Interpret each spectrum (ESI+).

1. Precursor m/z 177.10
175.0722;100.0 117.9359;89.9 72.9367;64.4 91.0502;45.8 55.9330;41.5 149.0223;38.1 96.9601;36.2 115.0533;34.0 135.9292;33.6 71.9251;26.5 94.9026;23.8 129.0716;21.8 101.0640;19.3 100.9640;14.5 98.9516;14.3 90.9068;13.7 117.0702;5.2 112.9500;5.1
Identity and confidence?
Reads as inorganic or metal-containing ion. This scan alone may not settle the call. Estimated probability 0.78. Observed at 8.3 min.

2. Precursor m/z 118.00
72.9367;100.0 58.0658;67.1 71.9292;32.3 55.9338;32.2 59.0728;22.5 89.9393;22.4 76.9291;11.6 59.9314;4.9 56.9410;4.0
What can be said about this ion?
Reads as inorganic or metal-containing ion. Estimated probability 0.80. Observed at 8.3 min.

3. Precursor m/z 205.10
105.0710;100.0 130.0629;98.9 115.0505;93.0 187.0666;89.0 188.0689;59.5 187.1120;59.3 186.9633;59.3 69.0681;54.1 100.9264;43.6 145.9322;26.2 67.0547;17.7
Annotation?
Reads as inorganic or metal-containing ion. This scan alone may not settle the call. Estimated probability 0.78. Observed at 8.3 min.

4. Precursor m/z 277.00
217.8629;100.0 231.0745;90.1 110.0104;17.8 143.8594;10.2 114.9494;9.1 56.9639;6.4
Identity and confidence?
Reads as inorganic or metal-containing ion. This scan alone may not settle the call. Estimated probability 0.78. Observed at 8.3 min.

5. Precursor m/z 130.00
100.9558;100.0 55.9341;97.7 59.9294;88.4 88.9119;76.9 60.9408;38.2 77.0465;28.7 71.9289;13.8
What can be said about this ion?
Reads as inorganic or metal-containing ion. Estimated probability 0.80. Observed at 8.3 min.

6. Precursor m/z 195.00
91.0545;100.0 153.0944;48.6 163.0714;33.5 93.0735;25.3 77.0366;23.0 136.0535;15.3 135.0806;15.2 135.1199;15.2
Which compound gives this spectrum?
No formula scored well. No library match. Observed at 8.3 min.

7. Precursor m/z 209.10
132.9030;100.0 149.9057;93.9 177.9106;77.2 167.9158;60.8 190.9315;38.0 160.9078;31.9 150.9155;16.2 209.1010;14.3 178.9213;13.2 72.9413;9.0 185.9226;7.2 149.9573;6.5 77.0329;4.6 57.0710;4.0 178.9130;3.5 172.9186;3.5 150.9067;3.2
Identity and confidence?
Reads as inorganic or metal-containing ion. Estimated probability 0.80. Observed at 8.3 min.

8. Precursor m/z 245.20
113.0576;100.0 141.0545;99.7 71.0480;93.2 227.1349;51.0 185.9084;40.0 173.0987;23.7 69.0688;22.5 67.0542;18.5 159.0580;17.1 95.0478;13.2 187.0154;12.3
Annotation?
Reads as inorganic or metal-containing ion. This scan alone may not settle the call. Estimated probability 0.78. Observed at 8.3 min.

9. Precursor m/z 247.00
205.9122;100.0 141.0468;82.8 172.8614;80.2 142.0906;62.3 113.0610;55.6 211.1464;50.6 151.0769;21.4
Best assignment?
Reads as inorganic or metal-containing ion. This scan alone may not settle the call. Estimated probability 0.78. Observed at 8.3 min.

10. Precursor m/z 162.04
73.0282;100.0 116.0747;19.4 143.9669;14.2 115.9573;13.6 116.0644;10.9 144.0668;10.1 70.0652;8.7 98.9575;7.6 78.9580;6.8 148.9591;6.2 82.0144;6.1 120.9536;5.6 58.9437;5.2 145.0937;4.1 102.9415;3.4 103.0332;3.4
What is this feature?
No formula scored well. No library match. Observed at 8.3 min.

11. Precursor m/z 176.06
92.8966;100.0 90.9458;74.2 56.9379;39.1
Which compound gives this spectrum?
Reads as inorganic or metal-containing ion. This scan alone may not settle the call. Estimated probability 0.78. Observed at 8.3 min.

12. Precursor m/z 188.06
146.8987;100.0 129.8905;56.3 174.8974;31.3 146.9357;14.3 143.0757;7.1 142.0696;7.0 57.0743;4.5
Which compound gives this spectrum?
Reads as inorganic or metal-containing ion. Estimated probability 0.80. Observed at 8.3 min.

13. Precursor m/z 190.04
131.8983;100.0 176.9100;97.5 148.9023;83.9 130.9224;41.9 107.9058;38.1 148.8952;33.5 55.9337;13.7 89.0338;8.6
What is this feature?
Reads as inorganic or metal-containing ion. Estimated probability 0.80. Observed at 8.3 min.

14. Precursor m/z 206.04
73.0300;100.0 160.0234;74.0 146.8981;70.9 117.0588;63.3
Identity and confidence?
Reads as inorganic or metal-containing ion. This scan alone may not settle the call. Estimated probability 0.78. Observed at 8.3 min.

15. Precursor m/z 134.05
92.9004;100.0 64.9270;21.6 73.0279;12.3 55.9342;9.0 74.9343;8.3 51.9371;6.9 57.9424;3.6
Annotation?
Reads as inorganic or metal-containing ion. Estimated probability 0.80. Observed at 8.3 min.

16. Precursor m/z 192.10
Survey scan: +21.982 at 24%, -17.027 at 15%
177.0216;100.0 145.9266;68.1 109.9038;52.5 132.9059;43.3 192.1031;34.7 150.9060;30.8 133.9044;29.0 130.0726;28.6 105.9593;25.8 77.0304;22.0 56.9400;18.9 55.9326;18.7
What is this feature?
Reads as inorganic or metal-containing ion. This scan alone may not settle the call. Estimated probability 0.78. Observed at 8.3 min.

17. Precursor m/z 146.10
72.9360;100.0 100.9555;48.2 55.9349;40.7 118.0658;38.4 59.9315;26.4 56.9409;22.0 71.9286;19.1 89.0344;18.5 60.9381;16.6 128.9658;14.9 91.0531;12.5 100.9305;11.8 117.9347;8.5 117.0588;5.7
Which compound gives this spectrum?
Reads as inorganic or metal-containing ion. This scan alone may not settle the call. Estimated probability 0.78. Observed at 8.3 min.

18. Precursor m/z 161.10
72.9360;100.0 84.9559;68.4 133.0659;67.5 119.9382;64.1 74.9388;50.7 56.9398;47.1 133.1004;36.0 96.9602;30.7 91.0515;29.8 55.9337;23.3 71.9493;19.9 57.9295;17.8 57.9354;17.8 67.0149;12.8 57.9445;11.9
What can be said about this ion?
Reads as inorganic or metal-containing ion. This scan alone may not settle the call. Estimated probability 0.78. Observed at 8.3 min.

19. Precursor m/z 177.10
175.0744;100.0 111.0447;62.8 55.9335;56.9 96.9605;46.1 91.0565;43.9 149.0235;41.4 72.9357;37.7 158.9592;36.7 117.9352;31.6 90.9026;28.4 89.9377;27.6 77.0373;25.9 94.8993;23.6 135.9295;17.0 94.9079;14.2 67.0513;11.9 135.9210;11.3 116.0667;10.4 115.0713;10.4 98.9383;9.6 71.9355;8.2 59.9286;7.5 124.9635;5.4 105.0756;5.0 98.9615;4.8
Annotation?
Reads as inorganic or metal-containing ion. This scan alone may not settle the call. Estimated probability 0.78. Observed at 8.3 min.

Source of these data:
Organism: Mus musculus
Mass spectrometer: ABI Sciex 5600 TripleTOF
Study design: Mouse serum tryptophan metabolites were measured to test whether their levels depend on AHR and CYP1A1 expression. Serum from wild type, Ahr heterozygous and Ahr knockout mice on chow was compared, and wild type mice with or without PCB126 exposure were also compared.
Genotype: wild type
Treatment: untreated control
Material: serum
Run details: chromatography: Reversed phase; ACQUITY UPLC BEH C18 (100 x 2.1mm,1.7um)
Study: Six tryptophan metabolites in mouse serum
